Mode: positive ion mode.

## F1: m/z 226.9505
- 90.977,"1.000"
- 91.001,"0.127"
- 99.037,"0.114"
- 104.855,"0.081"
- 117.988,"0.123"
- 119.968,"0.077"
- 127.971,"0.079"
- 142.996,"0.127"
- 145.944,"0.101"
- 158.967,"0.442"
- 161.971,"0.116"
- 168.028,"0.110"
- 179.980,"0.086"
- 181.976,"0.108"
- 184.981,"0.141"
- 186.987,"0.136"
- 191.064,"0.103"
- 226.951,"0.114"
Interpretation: Likely inorganic or metal-containing ion. This scan alone may not settle the call. Estimated probability 0.75. Retention time: 9.4 min.

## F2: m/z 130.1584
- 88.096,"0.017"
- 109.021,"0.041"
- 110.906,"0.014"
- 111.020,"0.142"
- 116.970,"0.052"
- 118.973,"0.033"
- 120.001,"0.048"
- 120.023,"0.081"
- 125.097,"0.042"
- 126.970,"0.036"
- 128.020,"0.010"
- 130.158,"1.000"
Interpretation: Ion formula probably C8H20N+. Retention time: 9.5 min.

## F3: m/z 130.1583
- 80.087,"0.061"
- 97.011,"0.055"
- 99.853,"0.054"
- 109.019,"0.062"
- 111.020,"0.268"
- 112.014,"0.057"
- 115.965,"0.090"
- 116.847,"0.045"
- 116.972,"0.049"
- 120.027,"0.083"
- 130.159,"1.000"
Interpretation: Ion formula probably C8H20N+. Retention time: 9.5 min.

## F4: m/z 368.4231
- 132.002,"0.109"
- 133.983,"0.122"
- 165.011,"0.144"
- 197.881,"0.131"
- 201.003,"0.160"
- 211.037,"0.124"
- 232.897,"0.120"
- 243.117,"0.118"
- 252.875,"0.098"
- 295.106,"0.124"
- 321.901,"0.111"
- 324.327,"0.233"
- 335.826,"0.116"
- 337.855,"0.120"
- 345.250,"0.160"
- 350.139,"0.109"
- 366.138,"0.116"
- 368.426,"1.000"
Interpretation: Ion formula probably C25H54N+. Much of the strong signal is not assigned to this ion. Retention time: 9.5 min.

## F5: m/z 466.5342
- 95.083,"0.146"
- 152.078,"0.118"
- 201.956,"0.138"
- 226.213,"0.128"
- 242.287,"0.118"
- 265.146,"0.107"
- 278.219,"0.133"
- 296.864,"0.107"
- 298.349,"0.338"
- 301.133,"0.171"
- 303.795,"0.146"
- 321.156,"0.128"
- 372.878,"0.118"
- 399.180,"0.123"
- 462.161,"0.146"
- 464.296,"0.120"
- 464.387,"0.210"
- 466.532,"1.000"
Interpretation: Ion formula probably C32H68N+. Retention time: 9.5 min.

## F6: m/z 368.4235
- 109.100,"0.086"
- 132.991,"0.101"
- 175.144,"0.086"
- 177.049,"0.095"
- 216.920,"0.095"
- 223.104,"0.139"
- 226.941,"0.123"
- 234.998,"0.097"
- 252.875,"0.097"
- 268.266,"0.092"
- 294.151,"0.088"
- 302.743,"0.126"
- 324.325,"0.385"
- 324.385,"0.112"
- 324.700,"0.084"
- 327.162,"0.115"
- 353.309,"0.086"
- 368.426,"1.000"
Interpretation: Ion formula probably C25H54N+. Retention time: 9.5 min.

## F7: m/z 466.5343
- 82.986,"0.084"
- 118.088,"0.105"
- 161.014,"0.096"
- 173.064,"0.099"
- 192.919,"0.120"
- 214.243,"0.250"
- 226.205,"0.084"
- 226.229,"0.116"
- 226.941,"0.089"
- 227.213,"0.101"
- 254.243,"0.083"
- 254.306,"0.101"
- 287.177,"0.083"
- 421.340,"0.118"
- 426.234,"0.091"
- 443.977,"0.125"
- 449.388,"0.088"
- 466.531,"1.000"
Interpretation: Ion formula probably C32H68N+. This scan alone may not settle the call. Retention time: 9.6 min.

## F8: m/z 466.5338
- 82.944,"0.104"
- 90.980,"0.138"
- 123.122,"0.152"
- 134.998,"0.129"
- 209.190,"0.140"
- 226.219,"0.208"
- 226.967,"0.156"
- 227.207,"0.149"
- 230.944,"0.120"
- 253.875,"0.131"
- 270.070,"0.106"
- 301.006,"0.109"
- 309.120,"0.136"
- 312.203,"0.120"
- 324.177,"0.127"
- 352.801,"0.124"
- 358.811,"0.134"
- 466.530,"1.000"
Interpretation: Ion formula probably C32H68N+. This scan alone may not settle the call. Much of the strong signal is not assigned to this ion. Retention time: 9.6 min.

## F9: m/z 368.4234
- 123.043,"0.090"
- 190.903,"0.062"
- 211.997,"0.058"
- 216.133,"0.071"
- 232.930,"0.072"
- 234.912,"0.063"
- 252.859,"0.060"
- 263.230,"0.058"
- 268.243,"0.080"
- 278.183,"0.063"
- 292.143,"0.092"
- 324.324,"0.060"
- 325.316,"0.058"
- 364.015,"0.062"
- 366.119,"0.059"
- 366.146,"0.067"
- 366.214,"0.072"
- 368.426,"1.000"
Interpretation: Ion formula probably C25H54N+. Retention time: 9.6 min.

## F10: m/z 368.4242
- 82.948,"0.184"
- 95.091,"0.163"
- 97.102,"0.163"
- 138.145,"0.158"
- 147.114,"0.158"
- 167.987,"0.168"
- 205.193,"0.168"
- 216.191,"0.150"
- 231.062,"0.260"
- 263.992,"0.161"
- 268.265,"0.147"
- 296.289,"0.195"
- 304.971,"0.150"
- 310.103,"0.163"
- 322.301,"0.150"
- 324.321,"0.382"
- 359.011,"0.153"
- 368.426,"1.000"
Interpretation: Ion formula probably C25H54N+. Much of the strong signal is not assigned to this ion. Retention time: 9.7 min.

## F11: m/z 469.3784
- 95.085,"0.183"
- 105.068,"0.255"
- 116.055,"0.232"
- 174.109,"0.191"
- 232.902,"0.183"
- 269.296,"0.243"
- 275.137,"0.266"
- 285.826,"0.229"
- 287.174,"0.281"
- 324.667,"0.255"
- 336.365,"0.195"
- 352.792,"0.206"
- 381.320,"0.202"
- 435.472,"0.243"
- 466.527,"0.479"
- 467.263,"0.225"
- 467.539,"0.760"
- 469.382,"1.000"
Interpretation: Small ions: 95.085 C7H11+. Retention time: 9.7 min.

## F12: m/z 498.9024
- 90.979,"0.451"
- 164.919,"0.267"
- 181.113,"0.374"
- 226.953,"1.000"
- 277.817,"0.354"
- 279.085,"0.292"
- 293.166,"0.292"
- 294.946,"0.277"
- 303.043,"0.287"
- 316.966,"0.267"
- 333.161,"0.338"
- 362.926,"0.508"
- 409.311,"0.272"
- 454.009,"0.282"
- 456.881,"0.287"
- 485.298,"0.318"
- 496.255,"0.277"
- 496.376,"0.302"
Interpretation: Likely inorganic or metal-containing ion. This scan alone may not settle the call. Estimated probability 0.54. Retention time: 9.7 min.

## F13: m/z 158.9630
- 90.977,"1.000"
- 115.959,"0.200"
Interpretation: Probably not a sample metabolite as such: salt cluster ion, C2H2O4Na3+. This scan alone may not settle the call. Estimated probability 0.92. Retention time: 9.8 min.

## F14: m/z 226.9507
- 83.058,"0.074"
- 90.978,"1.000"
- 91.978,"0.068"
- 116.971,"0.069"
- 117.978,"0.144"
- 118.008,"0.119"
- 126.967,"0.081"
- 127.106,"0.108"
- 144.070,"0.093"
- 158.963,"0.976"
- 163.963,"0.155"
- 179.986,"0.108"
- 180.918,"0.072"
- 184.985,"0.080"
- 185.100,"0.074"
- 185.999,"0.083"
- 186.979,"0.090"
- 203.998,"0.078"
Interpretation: Likely inorganic or metal-containing ion. Estimated probability 0.80. Retention time: 9.8 min.

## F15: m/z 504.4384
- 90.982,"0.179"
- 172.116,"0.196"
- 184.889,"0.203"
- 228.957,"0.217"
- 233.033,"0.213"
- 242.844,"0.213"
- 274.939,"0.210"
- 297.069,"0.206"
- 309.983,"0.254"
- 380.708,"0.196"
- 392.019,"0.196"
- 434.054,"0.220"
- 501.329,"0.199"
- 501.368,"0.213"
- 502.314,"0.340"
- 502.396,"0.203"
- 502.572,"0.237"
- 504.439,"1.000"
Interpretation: The ion is C30H59NNaO3+. This ion alone may not settle the call. Much of the strong signal is not assigned to this ion. Retention time: 9.9 min.

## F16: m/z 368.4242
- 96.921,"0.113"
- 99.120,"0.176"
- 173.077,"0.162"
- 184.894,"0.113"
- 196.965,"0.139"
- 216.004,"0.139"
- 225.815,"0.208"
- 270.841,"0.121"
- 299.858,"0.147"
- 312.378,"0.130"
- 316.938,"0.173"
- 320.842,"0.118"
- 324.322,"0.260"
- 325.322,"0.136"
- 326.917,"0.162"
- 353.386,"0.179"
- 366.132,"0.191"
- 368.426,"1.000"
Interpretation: Ion formula probably C25H54N+. Much of the strong signal is not assigned to this ion. Retention time: 9.9 min.

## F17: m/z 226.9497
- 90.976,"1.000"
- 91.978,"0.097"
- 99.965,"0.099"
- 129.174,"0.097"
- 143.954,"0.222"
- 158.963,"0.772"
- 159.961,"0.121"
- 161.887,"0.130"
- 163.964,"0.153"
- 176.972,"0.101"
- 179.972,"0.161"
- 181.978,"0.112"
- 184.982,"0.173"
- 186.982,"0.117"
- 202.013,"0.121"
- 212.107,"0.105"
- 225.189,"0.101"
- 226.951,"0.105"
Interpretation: Probably not a sample metabolite as such: salt cluster ion, C3HO4F3Na3+. This scan alone may not settle the call. Estimated probability 0.95. Retention time: 9.9 min.

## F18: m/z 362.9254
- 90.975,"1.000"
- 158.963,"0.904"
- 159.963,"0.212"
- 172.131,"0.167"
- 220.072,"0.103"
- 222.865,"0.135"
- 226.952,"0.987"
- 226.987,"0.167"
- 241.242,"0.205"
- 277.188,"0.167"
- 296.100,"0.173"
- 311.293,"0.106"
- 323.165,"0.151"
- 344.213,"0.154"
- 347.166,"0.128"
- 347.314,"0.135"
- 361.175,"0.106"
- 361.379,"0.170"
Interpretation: Likely inorganic or metal-containing ion. This scan alone may not settle the call. Estimated probability 0.77. Retention time: 9.9 min.

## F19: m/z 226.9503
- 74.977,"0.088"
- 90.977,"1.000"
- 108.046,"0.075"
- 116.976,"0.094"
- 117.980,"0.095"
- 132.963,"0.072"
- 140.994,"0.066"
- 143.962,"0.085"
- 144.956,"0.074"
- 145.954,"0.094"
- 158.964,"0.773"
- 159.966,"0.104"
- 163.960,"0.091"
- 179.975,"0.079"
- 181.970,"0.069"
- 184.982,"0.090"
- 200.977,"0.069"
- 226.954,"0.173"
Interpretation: Likely inorganic or metal-containing ion. Estimated probability 0.80. Retention time: 9.9 min.

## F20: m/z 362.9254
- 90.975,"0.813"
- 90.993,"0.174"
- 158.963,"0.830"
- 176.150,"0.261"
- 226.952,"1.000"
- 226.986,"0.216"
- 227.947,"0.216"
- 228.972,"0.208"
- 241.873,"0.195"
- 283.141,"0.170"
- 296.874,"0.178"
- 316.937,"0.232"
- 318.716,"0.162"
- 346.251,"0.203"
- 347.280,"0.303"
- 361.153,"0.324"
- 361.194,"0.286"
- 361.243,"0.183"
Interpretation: Likely inorganic or metal-containing ion. This scan alone may not settle the call. Estimated probability 0.78. Retention time: 9.9 min.

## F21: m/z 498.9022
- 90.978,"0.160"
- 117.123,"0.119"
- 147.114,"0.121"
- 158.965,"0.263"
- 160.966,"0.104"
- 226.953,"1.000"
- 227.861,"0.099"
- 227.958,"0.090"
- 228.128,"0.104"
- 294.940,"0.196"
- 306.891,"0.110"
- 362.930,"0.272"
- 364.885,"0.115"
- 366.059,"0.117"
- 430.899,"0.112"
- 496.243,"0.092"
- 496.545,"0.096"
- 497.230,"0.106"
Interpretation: Likely inorganic or metal-containing ion. This scan alone may not settle the call. Estimated probability 0.78. Retention time: 9.9 min.

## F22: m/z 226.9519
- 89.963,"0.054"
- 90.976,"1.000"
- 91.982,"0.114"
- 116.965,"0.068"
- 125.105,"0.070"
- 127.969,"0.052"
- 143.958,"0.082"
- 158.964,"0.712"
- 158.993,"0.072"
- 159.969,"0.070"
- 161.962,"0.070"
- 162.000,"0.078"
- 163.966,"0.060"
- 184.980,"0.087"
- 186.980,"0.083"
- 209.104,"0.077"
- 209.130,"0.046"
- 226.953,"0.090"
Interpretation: Probably not a sample metabolite as such: salt cluster ion, C3HO4F3Na3+. This scan alone may not settle the call. Estimated probability 0.95. Retention time: 9.9 min.

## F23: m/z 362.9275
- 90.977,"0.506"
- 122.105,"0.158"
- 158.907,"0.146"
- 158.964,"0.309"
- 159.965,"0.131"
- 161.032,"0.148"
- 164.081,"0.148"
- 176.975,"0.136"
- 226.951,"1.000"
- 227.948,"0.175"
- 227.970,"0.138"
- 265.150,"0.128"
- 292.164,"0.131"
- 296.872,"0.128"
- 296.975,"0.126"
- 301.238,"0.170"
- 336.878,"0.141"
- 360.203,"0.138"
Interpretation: Likely inorganic or metal-containing ion. This scan alone may not settle the call. Estimated probability 0.69. Retention time: 9.9 min.

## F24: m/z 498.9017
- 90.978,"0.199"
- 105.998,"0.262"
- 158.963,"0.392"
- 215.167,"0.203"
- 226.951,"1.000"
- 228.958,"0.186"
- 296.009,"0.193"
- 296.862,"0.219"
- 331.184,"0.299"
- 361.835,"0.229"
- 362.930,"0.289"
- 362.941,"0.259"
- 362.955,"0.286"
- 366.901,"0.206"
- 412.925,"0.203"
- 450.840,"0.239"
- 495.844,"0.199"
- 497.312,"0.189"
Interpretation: Likely inorganic or metal-containing ion. This scan alone may not settle the call. Estimated probability 0.72. Retention time: 9.9 min.

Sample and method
Species: Homo sapiens
Instrument: maXis
Method: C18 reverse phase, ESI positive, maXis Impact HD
Material: skin swab, palm
Extract: ethanol-water (1:1)
Clinical group: healthy
Title: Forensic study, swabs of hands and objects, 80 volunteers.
